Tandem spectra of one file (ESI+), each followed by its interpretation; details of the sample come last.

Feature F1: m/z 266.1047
130.050, 999 C5H8NO3+ loss of C8H8O2 | 148.060, 793 C5H10NO4+ loss of C8H6O | 91.054, 250 C7H7+ loss of C6H9NO5 | 102.055, 184 C4H8NO2+ loss of C9H8O3 | 220.104, 151 | 240.115, 118 | 222.032, 110 | 248.102, 110 | 249.098, 110 | 203.024, 107 | 129.935, 99 | 217.117, 99 | 187.063, 95 | 202.107, 95 | 121.029, 92 C7H5O2+ loss of C6H11NO3 | 149.069, 92 | 184.980, 92 | 84.045, 84 C4H6NO+ loss of C9H10O4 | 243.974, 84 | 181.994, 81 | 204.983, 77 | 260.976, 73
C13H16NO5+; most likely C13H15NO5 as [M+H]+. No structure assigned. This scan alone may not settle the call. Eluted at 1.9 min.
Structure candidates for C13H15NO5 [M+H]+, most likely first: N-Phenylacetylglutamic acid, O=C(O)CCC(NC(=O)Cc1ccccc1)C(=O)O (0.17); CC(C(=O)O)C(NC(=O)Cc1ccccc1)C(=O)O (in silico) (0.03); something else (0.80)

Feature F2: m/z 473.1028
473.100, 999 C21H22NaO11+ (precursor) | 337.051, 242 C13H14NaO9+ loss of C8H8O2 | 285.148, 160 | 353.062, 139 | 196.992, 135 C4H5O9+ | 95.048, 119 C6H7O+ | 433.121, 111 | 471.168, 111 | 190.046, 90 | 269.114, 90 | 221.045, 86 C11H9O5+ | 391.196, 86 | 437.093, 86 | 365.064, 82 | 431.166, 78 | 311.005, 74 | 332.089, 74 | 405.056, 70 | 455.095, 70 C21H20NaO10+ loss of H2O | 82.947, 65 | 151.831, 61 | 183.888, 61
Best ion formula, uncertain: C21H22NaO11+. This ion alone may not settle the call. Eluted at 1.8 min.

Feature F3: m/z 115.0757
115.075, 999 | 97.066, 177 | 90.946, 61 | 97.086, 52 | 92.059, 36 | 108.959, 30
Ion formula C6H11O2+; adduct and structure open. This scan alone may not settle the call. Eluted at 1.5 min.

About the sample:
Organism: Citrus medica
Instrument: maXis 4G
Study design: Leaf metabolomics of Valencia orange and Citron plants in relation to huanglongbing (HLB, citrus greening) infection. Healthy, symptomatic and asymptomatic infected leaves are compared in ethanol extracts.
Sample: strain: Citron; extract: ethanol; material: leaf
Study: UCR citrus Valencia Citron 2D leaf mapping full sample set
